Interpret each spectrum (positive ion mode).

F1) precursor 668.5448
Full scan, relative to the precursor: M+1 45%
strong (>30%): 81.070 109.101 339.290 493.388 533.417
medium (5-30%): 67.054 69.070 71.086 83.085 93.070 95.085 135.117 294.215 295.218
Tentative composition C39H74NO7+. RT = 777 s CE 27.5.

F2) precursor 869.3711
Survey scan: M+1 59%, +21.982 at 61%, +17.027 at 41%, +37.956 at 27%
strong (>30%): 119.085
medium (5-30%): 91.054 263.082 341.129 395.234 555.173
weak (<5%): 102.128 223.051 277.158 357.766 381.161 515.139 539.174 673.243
Tentative composition C53H59O7P2+. Confidence 0.53. RT = 780 s CE 27.5.

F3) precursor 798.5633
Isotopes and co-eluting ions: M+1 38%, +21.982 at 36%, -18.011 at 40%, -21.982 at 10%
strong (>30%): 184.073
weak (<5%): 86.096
C44H81NO9P+; most likely C44H80NO9P as [M+H]+. No structure assigned. Likely class: Glycerophospholipids. Confidence 0.80. RT = 778 s CE 27.5.

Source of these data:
MS platform: Thermo Q Exactive Orbitrap
Run type: pooled QC
Method: positive mode
Run details: genotype: CHCHD10 S55L Het; treatment: Control Diet; chromatography: Reversed phase; Imtakt Cadenza CD-C18 (150 x 2.1mm, 3um)
Study: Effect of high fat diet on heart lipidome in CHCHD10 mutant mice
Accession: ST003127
